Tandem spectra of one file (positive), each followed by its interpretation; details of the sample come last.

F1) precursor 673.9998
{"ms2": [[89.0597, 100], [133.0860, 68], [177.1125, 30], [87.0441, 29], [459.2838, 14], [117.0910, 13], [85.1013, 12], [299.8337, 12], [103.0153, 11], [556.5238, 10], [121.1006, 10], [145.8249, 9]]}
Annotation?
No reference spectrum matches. No confident formula. Fragments with one fitting formula: 117.0910 C6H13O2+, 89.0597 C4H9O2+, 87.0441 C4H7O2+, 85.1013 C6H13+. The spectrum may be mixed. It comes off at 182 s. CE 35.

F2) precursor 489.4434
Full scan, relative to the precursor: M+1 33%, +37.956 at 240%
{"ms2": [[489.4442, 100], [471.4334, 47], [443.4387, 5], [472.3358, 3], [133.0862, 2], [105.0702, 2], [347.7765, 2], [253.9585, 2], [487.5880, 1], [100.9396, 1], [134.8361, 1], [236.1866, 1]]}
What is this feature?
Ion formula probably C31H57N2O2+. A better scan would help confirm this. It comes off at 179 s. CE 35.

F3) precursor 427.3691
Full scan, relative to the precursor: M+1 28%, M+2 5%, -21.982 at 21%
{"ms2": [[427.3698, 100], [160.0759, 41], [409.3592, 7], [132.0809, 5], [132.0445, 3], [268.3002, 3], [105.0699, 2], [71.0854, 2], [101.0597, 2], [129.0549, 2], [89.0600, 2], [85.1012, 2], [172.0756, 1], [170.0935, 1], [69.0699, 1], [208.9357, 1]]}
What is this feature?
[M+H]+ of C28H46N2O; a weak lead is CCCCCCCCC=CCCCCCCCCNCCc1c[nH]c2ccc(O)cc12 or something close to it. Confidence 0.53. It comes off at 180 s. CE 35.
Structure candidates for C28H46N2O [M+H]+, most likely first: 53% CCCCCCCCC=CCCCCCCCCNCCc1c[nH]c2ccc(O)cc12; 47% not listed
Annotated peaks: 71.0854 = C5H11+; 105.0699 = C8H9+; 132.0445 = C8H6NO+; 132.0809 = C9H10N+; 160.0759 = C10H10NO+; 268.3002 = C18H38N+; 409.3592 = C28H45N2+ loss of H2O; 427.3698 = precursor

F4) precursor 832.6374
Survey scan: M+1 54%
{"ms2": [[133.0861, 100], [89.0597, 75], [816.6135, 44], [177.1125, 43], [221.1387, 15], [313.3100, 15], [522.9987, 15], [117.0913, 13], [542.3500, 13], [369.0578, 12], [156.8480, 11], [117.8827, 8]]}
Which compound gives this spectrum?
[M+NH4]+ of C42H86O14; a weak lead is CCCCCCCCCCCCCCCCOCCOCCOCCOCCOCCOCCOCCOCCOCCOCCOCCOCCOCCO or something close to it. Class: Organooxygen compounds. Confidence 0.54. It comes off at 177 s. CE 35.
Structure candidates for C42H86O14 [M+NH4]+, most likely first: 54% CCCCCCCCCCCCCCCCOCCOCCOCCOCCOCCOCCOCCOCCOCCOCCOCCOCCOCCO; 46% not listed
Annotated peaks: 89.0597 = C4H9O2+; 117.0913 = C6H13O2+; 177.1125 = C8H17O4+; 221.1387 = C10H21O5+; 313.3100 = C20H41O2+

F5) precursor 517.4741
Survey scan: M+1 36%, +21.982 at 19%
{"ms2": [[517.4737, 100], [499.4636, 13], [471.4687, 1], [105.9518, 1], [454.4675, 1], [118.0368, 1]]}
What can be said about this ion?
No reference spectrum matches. Tentative formulas, best first: C33H61N2O2+, score 0.89. Top candidate: [M+H]+ of C33H60N2O2. Assuming C33H61N2O2+: peaks explained: 499.4636 C33H59N2O+, 471.4687 C32H59N2+. Losses from the precursor: H2O to 499.4636, CH2O2 to 471.4687. It comes off at 182 s. CE 35.

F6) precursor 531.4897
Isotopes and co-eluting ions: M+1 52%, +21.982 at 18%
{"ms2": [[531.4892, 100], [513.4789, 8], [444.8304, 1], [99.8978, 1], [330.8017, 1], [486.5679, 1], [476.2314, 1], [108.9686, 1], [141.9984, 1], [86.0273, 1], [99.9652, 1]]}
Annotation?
Ion formula probably C34H63N2O2+. Confidence 0.69. It comes off at 182 s. CE 35.
Annotated peaks: 513.4789 = C34H61N2O+ loss of H2O; 531.4892 = precursor

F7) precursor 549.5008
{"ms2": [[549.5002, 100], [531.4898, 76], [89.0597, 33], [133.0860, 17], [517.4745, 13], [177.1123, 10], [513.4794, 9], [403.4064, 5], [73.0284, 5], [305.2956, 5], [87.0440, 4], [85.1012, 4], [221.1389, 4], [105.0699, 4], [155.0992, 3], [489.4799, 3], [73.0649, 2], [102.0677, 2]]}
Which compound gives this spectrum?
Ion formula probably C34H65N2O3+. Confidence 0.53. The spectrum may be mixed. It comes off at 177 s. CE 35.
Structure candidates for C34H64N2O3 [M+H]+, most likely first: 40% CCCCCCCCCCCCC(O)C1CCC(C(O)CCCCCCCCCCCCc2ccnn2C)O1; 60% not listed
Annotated peaks: 73.0284 = C3H5O2+; 85.1012 = C6H13+; 87.0440 = C4H7O2+; 105.0699 = C8H9+; 305.2956 = C20H37N2+; 403.4064 = C27H51N2+; 513.4794 = C34H61N2O+ loss of 2 H2O; 517.4745 = C33H61N2O2+ loss of CH4O; 531.4898 = C34H63N2O2+ loss of H2O; 549.5002 = precursor

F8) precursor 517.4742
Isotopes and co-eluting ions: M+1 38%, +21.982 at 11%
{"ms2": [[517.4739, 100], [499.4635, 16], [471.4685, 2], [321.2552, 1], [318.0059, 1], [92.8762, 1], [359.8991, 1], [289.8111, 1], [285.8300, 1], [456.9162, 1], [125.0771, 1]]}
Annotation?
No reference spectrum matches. Tentative formulas, best first: C33H61N2O2+, score 0.86. Top candidate: [M+H]+ of C33H60N2O2. Assuming C33H61N2O2+: assigned ions: 499.4635 C33H59N2O+, 471.4685 C32H59N2+. Losses from the precursor: H2O to 499.4635, CH2O2 to 471.4685. It comes off at 178 s. CE 35.

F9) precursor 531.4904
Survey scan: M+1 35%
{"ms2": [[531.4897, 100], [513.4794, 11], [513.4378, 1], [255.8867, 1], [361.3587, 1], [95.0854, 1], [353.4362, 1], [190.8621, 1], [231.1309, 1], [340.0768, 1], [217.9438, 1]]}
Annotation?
Ion formula probably C34H63N2O2+. A better scan would help confirm this. Confidence 0.69. It comes off at 176 s. CE 35.
Annotated peaks: 95.0854 = C7H11+; 361.3587 = C24H45N2+; 513.4794 = C34H61N2O+ loss of H2O; 531.4897 = precursor

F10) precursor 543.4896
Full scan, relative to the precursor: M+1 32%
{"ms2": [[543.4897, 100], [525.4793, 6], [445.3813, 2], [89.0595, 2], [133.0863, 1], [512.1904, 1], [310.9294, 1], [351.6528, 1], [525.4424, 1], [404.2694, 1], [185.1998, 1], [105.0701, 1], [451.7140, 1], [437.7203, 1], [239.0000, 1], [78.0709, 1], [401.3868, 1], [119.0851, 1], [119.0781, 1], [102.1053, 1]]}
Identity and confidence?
Ion formula probably C35H63N2O2+. A better scan would help confirm this. It comes off at 182 s. CE 35.

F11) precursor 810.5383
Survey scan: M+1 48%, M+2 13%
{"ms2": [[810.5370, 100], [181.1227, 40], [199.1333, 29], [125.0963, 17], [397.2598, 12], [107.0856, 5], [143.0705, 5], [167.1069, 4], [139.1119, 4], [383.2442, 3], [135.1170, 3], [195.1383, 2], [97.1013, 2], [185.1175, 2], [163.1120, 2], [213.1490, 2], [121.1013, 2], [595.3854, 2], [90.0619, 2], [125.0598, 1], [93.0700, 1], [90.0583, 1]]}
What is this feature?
[M+NH4]+ of C44H72O12; a weak lead is CCC1CC2CCC(O2)C(C)C(=O)OC(C(C)C)CC2CCC(O2)C(C)C(=O)OC(CC)CC2CCC(O2)C(C)C(=O)OC(C)CC2CCC(O2)C(C)C(=O)O1 or something close to it. Confidence 0.53. It comes off at 178 s. CE 35.
Structure candidates for C44H72O12 [M+NH4]+, most likely first: 30% Tetranactin, CCC1CC2CCC(O2)C(C)C(=O)OC(CC)CC2CCC(O2)C(C)C(=O)OC(CC)CC2CCC(O2)C(C)C(=O)OC(CC)CC2CCC(O2)C(C)C(=O)O1; 15% CCC1CC2CCC(O2)C(C)C(=O)OC(C(C)C)CC2CCC(O2)C(C)C(=O)OC(CC)CC2CCC(O2)C(C)C(=O)OC(C)CC2CCC(O2)C(C)C(=O)O1; 10% CCC1CC2CCC(O2)C(C)C(=O)OC(C)CC2CCC(O2)C(C)C(=O)OC(C(C)C)CC2CCC(O2)C(C)C(=O)OC(CC)CC2CCC(O2)C(C)C(=O)O1; 45% not listed
Annotated peaks: 97.1013 = C7H13+; 107.0856 = C8H11+; 121.1013 = C9H13+; 125.0963 = C8H13O+; 135.1170 = C10H15+; 139.1119 = C9H15O+; 143.0705 = C7H11O3+; 163.1120 = C11H15O+; 167.1069 = C10H15O2+; 181.1227 = C11H17O2+; 185.1175 = C10H17O3+; 195.1383 = C12H19O2+; 199.1333 = C11H19O3+; 213.1490 = C12H21O3+; 383.2442 = C21H35O6+; 397.2598 = C22H37O6+; 810.5370 = precursor

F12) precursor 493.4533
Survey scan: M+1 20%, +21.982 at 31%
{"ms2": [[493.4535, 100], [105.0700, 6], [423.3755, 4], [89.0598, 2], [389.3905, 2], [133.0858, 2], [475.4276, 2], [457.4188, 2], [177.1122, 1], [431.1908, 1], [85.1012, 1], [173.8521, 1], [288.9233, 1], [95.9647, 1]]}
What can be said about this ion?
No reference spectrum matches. No confident formula. Fragments with one fitting formula: 105.0700 C8H9+, 89.0598 C4H9O2+, 85.1012 C6H13+. It comes off at 175 s. CE 35.

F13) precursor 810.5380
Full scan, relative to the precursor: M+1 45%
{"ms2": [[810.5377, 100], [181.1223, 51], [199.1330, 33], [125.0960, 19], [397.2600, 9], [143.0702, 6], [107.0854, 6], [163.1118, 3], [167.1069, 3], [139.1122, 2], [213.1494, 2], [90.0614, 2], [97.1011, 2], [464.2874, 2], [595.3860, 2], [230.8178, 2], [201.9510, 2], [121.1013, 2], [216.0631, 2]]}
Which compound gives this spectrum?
[M+NH4]+ of C44H72O12; a weak lead is CCC1CC2CCC(O2)C(C)C(=O)OC(C(C)C)CC2CCC(O2)C(C)C(=O)OC(CC)CC2CCC(O2)C(C)C(=O)OC(C)CC2CCC(O2)C(C)C(=O)O1 or something close to it. Confidence 0.53. It comes off at 181 s. CE 35.
Structure candidates for C44H72O12 [M+NH4]+, most likely first: 30% Tetranactin, CCC1CC2CCC(O2)C(C)C(=O)OC(CC)CC2CCC(O2)C(C)C(=O)OC(CC)CC2CCC(O2)C(C)C(=O)OC(CC)CC2CCC(O2)C(C)C(=O)O1; 15% CCC1CC2CCC(O2)C(C)C(=O)OC(C(C)C)CC2CCC(O2)C(C)C(=O)OC(CC)CC2CCC(O2)C(C)C(=O)OC(C)CC2CCC(O2)C(C)C(=O)O1; 10% CCC1CC2CCC(O2)C(C)C(=O)OC(C)CC2CCC(O2)C(C)C(=O)OC(C(C)C)CC2CCC(O2)C(C)C(=O)OC(CC)CC2CCC(O2)C(C)C(=O)O1; 45% not listed
Annotated peaks: 97.1011 = C7H13+; 107.0854 = C8H11+; 125.0960 = C8H13O+; 139.1122 = C9H15O+; 143.0702 = C7H11O3+; 163.1118 = C11H15O+; 167.1069 = C10H15O2+; 181.1223 = C11H17O2+; 199.1330 = C11H19O3+; 213.1494 = C12H21O3+; 397.2600 = C22H37O6+; 810.5377 = precursor

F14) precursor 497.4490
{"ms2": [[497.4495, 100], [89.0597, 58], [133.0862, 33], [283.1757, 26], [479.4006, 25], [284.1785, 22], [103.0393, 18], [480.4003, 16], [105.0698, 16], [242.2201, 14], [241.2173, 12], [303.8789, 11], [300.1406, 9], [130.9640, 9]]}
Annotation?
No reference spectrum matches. No confident formula. Fragments with one fitting formula: 105.0698 C8H9+, 103.0393 C4H7O3+, 89.0597 C4H9O2+. The spectrum may be mixed. It comes off at 177 s. CE 35.

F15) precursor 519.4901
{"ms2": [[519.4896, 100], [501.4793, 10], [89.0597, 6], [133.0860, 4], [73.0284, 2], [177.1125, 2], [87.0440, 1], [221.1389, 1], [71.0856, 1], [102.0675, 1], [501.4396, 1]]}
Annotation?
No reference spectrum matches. No confident formula. Losses from the precursor: H2O to 501.4793. Fragments with one fitting formula: 89.0597 C4H9O2+, 87.0440 C4H7O2+, 73.0284 C3H5O2+, 71.0856 C5H11+. The spectrum may be mixed. It comes off at 177 s. CE 35.

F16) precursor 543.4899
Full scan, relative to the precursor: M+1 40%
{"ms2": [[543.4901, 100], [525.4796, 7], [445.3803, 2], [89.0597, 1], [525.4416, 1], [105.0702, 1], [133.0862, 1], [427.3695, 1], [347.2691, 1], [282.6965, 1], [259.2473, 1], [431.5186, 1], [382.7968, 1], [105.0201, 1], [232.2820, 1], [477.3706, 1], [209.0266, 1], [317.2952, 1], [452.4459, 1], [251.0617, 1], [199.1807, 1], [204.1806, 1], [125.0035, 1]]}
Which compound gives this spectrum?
Ion formula probably C35H63N2O2+. A better scan would help confirm this. Confidence 0.72. It comes off at 179 s. CE 35.
Annotated peaks: 105.0702 = C8H9+; 199.1807 = C11H23N2O+; 317.2952 = C21H37N2+; 347.2691 = C21H35N2O2+; 427.3695 = C28H47N2O+; 445.3803 = C28H49N2O2+ loss of C7H14; 452.4459 = C29H58NO2+ loss of C6H5N; 525.4796 = C35H61N2O+ loss of H2O; 543.4901 = precursor

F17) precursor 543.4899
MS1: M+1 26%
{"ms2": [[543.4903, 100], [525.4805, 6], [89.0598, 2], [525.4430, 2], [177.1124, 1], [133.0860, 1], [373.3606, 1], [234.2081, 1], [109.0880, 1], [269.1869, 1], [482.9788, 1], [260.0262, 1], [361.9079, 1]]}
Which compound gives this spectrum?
Ion formula probably C35H63N2O2+. A better scan would help confirm this. It comes off at 175 s. CE 35.

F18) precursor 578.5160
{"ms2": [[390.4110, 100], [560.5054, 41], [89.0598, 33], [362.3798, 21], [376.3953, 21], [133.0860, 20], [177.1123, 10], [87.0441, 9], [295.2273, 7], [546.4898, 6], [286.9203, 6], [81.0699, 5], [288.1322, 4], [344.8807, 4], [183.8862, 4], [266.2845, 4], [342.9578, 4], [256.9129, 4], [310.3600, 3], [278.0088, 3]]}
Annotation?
Ion formula probably C36H68NO4+. Confidence 0.82. The spectrum may be mixed. It comes off at 175 s. CE 35.
Annotated peaks: 81.0699 = C6H9+; 87.0441 = C4H7O2+; 295.2273 = C18H31O3+; 376.3953 = C26H50N+; 390.4110 = C27H52N+; 546.4898 = C35H64NO3+ loss of CH4O; 560.5054 = C36H66NO3+ loss of H2O

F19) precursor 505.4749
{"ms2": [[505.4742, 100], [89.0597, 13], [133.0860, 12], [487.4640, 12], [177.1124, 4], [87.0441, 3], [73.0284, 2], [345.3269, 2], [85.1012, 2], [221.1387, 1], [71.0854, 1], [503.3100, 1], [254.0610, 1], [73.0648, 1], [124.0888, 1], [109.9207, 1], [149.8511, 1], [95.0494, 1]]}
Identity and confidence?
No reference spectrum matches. No confident formula. Losses from the precursor: H2O to 487.4640. Fragments with one fitting formula: 95.0494 C6H7O+, 89.0597 C4H9O2+, 87.0441 C4H7O2+, 85.1012 C6H13+, 73.0648 C4H9O+, 73.0284 C3H5O2+, 71.0854 C5H11+. The spectrum may be mixed. It comes off at 176 s. CE 35.

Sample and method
Source: Homo sapiens
Instrument: Obitrap ID-X Tribrid
Time: 219 days post-mortem
Material: tibial bone
Clinical group: deceased body donor
Decomposition stage: Skeletonised
Method: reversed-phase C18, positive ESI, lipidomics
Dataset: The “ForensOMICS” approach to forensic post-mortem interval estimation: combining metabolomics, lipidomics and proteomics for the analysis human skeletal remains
